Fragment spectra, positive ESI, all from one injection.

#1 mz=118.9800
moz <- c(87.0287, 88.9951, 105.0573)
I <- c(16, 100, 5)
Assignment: Likely inorganic or metal-containing ion. This scan alone may not settle the call. Estimated probability 0.78. RT 13.1 min.

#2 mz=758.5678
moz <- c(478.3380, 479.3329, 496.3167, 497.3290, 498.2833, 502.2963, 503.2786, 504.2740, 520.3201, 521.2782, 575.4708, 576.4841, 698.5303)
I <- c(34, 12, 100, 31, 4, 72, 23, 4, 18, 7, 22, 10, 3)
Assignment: Ion formula probably C42H81NO8P+. This scan alone may not settle the call. Estimated probability 0.75. RT 13.1 min.
Peak assignments: 575.4708 C36H63O5+; 503.2786 C25H44O8P+; 502.2963 C25H45NO7P+

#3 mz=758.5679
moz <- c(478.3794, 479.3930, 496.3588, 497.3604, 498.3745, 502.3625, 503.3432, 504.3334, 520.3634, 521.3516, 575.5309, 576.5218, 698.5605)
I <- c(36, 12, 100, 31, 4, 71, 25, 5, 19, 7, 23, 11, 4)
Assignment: Ion formula probably C42H81NO8P+. This scan alone may not settle the call. Estimated probability 0.73. RT 13.2 min.
Peak assignments: 502.3625 C27H53NO5P+

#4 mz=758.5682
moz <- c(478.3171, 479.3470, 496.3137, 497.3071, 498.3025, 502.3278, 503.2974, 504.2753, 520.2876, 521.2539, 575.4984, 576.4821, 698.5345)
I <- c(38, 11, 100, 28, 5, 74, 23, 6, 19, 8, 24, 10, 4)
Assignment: Composition C42H81NO8P+; not identified further. This scan alone may not settle the call. Estimated probability 0.92. RT 13.2 min.
Peak assignments: 504.2753 C24H43NO8P+; 502.3278 C26H49NO6P+; 479.3470 C25H52O6P+

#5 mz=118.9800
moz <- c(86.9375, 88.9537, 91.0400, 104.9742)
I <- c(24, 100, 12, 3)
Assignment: Likely inorganic or metal-containing ion. Estimated probability 0.80. RT 13.2 min.

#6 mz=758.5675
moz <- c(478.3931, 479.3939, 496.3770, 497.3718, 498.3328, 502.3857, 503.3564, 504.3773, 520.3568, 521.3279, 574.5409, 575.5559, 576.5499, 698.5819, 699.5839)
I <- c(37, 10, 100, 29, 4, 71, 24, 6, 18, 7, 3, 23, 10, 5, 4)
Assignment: Tentatively the lipid PC 34:2 (C42H80NO8P, [M+H]+). This scan alone may not settle the call. Estimated probability 0.55. RT 13.2 min.
Peak assignments: 575.5559 C35H76O3P+; 521.3279 C26H50O8P+; 504.3773 C27H55NO5P+; 498.3328 C27H49NO5P+; 496.3770 C25H55NO6P+

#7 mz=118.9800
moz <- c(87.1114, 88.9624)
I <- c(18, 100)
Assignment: Likely inorganic or metal-containing ion. This scan alone may not settle the call. Estimated probability 0.78. RT 13.2 min.

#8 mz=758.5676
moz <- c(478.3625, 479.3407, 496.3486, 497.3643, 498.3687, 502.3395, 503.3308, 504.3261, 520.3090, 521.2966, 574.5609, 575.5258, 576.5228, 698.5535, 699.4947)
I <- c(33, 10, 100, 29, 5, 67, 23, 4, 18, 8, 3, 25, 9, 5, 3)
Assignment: Ion formula probably C42H81NO8P+. This scan alone may not settle the call. Estimated probability 0.56. RT 13.2 min.
Peak assignments: 478.3625 C25H53NO5P+

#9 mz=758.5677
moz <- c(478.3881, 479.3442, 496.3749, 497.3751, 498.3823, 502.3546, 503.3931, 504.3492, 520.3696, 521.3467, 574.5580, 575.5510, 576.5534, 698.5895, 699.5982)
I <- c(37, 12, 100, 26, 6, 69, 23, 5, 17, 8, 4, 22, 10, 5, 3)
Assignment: Tentatively the lipid PC 34:2 (C42H80NO8P, [M+H]+). This scan alone may not settle the call. Estimated probability 0.50. RT 13.2 min.
Peak assignments: 575.5510 C35H76O3P+; 574.5580 C38H72NO2+; 502.3546 C23H53NO8P+; 497.3751 C29H54O4P+; 496.3749 C25H55NO6P+; 478.3881 C29H52NO4+

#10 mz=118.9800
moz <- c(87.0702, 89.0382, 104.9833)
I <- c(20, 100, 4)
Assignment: Likely inorganic or metal-containing ion. This scan alone may not settle the call. Estimated probability 0.78. RT 13.2 min.

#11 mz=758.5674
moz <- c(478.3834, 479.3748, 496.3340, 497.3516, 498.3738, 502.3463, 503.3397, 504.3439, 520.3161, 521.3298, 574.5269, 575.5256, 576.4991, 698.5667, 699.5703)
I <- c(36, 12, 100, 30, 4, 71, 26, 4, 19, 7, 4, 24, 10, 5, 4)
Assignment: Ion formula probably C42H81NO8P+. This scan alone may not settle the call. Estimated probability 0.73. RT 13.2 min.
Peak assignments: 576.4991 C36H66NO4+; 574.5269 C34H73NO3P+; 502.3463 C23H53NO8P+; 498.3738 C28H53NO4P+; 479.3748 C29H51O5+

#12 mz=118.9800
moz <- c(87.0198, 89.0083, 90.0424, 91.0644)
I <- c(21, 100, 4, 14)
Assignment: Likely inorganic or metal-containing ion. This scan alone may not settle the call. Estimated probability 0.78. RT 13.2 min.

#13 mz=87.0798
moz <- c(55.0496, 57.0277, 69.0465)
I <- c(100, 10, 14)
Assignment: Ion formula probably C5H11O+. This scan alone may not settle the call. Some main peaks are unassigned, so the spectrum may be mixed. RT 13.3 min.

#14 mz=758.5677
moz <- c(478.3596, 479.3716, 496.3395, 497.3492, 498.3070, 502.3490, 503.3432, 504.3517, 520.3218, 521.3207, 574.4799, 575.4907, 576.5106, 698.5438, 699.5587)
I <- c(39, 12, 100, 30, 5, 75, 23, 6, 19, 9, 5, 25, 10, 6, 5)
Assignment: Ion formula probably C42H81NO8P+. This scan alone may not settle the call. Estimated probability 0.53. RT 13.3 min.
Peak assignments: 698.5438 C40H77NO6P+ loss of C2H4O2; 574.4799 C36H64NO4+; 521.3207 C26H50O8P+; 502.3490 C23H53NO8P+; 496.3395 C24H51NO7P+; 479.3716 C29H51O5+

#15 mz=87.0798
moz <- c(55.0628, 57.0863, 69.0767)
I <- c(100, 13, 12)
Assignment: Ion formula probably C5H11O+. This scan alone may not settle the call. Some main peaks are unassigned, so the spectrum may be mixed. RT 13.3 min.

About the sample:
MS platform: LTQ Orbitrap Velos (Thermo Scientific)
Study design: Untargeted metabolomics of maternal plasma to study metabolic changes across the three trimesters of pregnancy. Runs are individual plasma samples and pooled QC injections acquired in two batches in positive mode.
Run type: pooled QC
Data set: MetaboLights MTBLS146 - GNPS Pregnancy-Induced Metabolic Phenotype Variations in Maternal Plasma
Tags: Homo sapiens
